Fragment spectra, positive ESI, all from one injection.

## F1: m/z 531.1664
152.0572, 329 (C7H8N2O2+•); 266.0882, 999; 266.1285, 32; 267.0922, 187; 268.0952, 35; 301.0893, 31
-> Tentative composition C28H27N4O5S+. Estimated probability 0.72. RT = 64 s

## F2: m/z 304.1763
175.0875, 56 (C10H11N2O+ loss of C5H11N3O); 200.1079, 107 (C13H14NO+ loss of C2H8N4O); 217.1336, 348 (C13H17N2O+ loss of C2H5N3O); 218.1362, 70; 244.1441, 77 (C14H18N3O+ loss of CH4N2O); 245.1281, 999 (C14H17N2O2+ loss of CH5N3); 246.1299, 123; 287.1506, 48 (C15H19N4O2+ loss of NH3); 304.1766, 221 (C15H22N5O2+ (precursor))
-> Tentatively N=C(N)NCCCC1NC(=O)C(Cc2ccccc2)NC1=O or a related isomer (C15H21N5O2, [M+H]+). Class: Carboxylic acids and derivatives. Estimated probability 0.68. RT = 108 s.
Candidates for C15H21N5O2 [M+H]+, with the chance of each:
  N=C(N)NCCCC1NC(=O)C(Cc2ccccc2)NC1=O (68%)
  other (32%)

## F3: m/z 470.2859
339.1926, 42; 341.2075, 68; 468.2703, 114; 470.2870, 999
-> Tentative composition C21H45NO8P+. Another ion of the same compound would help confirm this. RT = 704 s

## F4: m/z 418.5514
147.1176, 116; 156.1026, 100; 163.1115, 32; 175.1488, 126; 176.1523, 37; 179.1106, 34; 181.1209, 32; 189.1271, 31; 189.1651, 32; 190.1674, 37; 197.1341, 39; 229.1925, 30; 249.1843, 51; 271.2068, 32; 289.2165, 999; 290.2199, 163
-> Small ions: 156.1026 C8H14NO2+, 147.1176 C11H15+. RT = 738 s

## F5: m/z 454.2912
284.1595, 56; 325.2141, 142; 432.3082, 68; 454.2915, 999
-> Likely Pellasoren A, CCC=C(OC)C(=O)NC(C)C=C(C)C=C(C)C=CCC(C)C1OC(=O)C(C)CC1C (C26H41NO4, [M+Na]+). This scan alone may not settle the call. Estimated probability 0.75. RT = 787 s.
Candidates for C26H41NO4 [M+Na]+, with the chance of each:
  Pellasoren A, CCC=C(OC)C(=O)NC(C)C=C(C)C=C(C)C=CCC(C)C1OC(=O)C(C)CC1C (75%)
  other (25%)

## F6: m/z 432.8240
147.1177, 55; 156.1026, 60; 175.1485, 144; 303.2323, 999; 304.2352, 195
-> Small ions: 156.1026 C8H14NO2+, 147.1177 C11H15+. RT = 791 s

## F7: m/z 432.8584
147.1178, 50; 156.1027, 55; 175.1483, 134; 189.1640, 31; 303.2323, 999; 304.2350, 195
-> Small ions: 156.1027 C8H14NO2+, 147.1178 C11H15+. RT = 793 s

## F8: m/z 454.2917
325.2119, 122 (C20H30NaO2+ loss of C6H11NO2); 326.2135, 27; 432.3109, 66; 433.3107, 30; 454.2910, 999 (C26H41NNaO4+ (precursor))
-> [M+Na]+ of C26H41NO4; probably Pellasoren A, CCC=C(OC)C(=O)NC(C)C=C(C)C=C(C)C=CCC(C)C1OC(=O)C(C)CC1C or a near isomer. Estimated probability 0.86. RT = 812 s.
Candidates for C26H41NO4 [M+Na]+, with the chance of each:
  Pellasoren A, CCC=C(OC)C(=O)NC(C)C=C(C)C=C(C)C=CCC(C)C1OC(=O)C(C)CC1C (37%)
  CC(=O)C1CCC2C3CCC4CC(O)C(N5CCOC(C)C5)CC4(C)C3C(=O)CC12C (11%)
  CC(=O)C1C(C)CC2C3CCC4CC(O)C(N5CCOCC5)CC4(C)C3C(=O)CC21C (3%)
  other (49%)

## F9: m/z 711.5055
207.2116, 86 (C15H27+); 250.2155, 79 (C16H28NO+); 282.2827, 66; 285.2592, 175 (C21H33+); 302.2832, 111 (C21H36N+); 346.2733, 219 (C22H36NO2+); 348.2822, 62; 534.4685, 122; 552.4755, 432; 553.4768, 82; 554.4850, 87; 570.4855, 999 (C37H64NO3+ loss of C2H8NO4P); 571.4885, 519; 572.4936, 123; 573.5121, 50; 588.5325, 48 (C38H70NO3+ loss of CH2NO4P); 650.4550, 54 (C37H65NO6P+ loss of C2H7NO); 694.4966, 48
-> Tentatively the lipid PE-Cer 37:5;O3 (C39H71N2O7P, [M+H]+). Estimated probability 0.65. RT = 1139 s

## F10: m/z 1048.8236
309.2787, 999 (C20H37O2+); 310.2808, 363; 311.2851, 40; 335.2957, 58 (C22H39O2+); 441.3557, 77 (C26H49O5+); 636.5302, 156 (C39H72O6+•); 637.5374, 47 (C39H73O6+); 786.0481, 46; 803.0509, 56; 820.5995, 39; 834.7659, 57 (C56H100NO3+); 852.7678, 44 (C52H102NO7+ loss of C6H12O7); 854.6052, 54; 939.6901, 37; 968.0628, 41; 974.7294, 37; 1027.4110, 45; 1048.8240, 413 (C58H114NO14+ (precursor))
-> Tentative composition C58H114NO14+. Estimated probability 0.67. RT = 1199 s.
Candidates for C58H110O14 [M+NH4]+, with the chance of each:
  CCCCCCCCC=CCCCCCCCC(=O)OCCOCCOCCOCCOCCOCCOCCOCCOCCOCCOCCOC(=O)CCCCCCCC=CCCCCCCCC (in silico) (20%)
  other (80%)

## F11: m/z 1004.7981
309.2787, 999 (C20H37O2+); 310.2820, 256; 311.2848, 43; 335.2899, 34; 441.3553, 40 (C26H49O5+); 442.3613, 33; 636.5361, 77 (C35H74NO8+); 764.7169, 33; 789.3829, 33; 890.6284, 35; 923.2701, 34; 944.7460, 34; 1001.7313, 67; 1002.7233, 46; 1004.7969, 267 (C56H110NO13+ (precursor))
-> Ion C56H110NO13+, likely [M+NH4]+ of C56H106O13; structure open. Estimated probability 0.72. RT = 1217 s.
Candidates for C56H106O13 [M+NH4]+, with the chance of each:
  CCCCCCCCC=CCCCCCCCC(=O)OCCOCCOCCOCCOCCOCCOCCOCCOCCOCCOC(=O)CCCCCCCC=CCCCCCCCC (in silico) (14%)
  other (86%)

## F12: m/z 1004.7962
309.2785, 999 (C20H37O2+); 310.2806, 248; 335.2925, 44 (C22H39O2+); 559.5032, 34; 593.4872, 33; 1001.7114, 43; 1002.7219, 45; 1004.7946, 276 (C56H110NO13+ (precursor))
-> Ion C56H110NO13+, likely [M+NH4]+ of C56H106O13; structure open. Estimated probability 0.74. RT = 1222 s.
Candidates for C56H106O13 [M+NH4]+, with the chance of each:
  CCCCCCCCC=CCCCCCCCC(=O)OCCOCCOCCOCCOCCOCCOCCOCCOCCOCCOC(=O)CCCCCCCC=CCCCCCCCC (in silico) (14%)
  other (86%)

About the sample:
Species: Sorangium cellulosum
Instrument: maXis 4G
Study design: Method development for SPL-MS2, a data acquisition approach for LC-MS2 of myxobacterial extracts, compared with standard auto-MS2. Two Sorangium cellulosum strains were grown in several media, and extracts pooled from three biological replicates were measured in technical triplicate, together with medium blanks.
Method: auto-MS2
Strain: So ce38
Medium: A medium
Extract: culture extract
Data set: Sorangium cellulosum So ce38 and So ceGT47, various media, auto-MS2 and SPL-MS2
Accession: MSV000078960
